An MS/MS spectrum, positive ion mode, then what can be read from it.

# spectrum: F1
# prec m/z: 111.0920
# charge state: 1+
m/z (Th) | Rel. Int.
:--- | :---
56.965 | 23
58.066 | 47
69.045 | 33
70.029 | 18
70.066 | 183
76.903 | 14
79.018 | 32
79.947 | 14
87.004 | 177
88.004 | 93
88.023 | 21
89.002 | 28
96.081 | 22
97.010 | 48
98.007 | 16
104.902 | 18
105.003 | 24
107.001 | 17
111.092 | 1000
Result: Tentative composition C6H11N2+. Retention time: 5.3 min.

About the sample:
Instrument: Q Exactive
Study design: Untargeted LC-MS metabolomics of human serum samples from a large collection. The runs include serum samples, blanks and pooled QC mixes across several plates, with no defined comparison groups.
Sample metadata: run type: pooled QC
Dataset: U19 T1000 Serum Untargeted Metabolomics
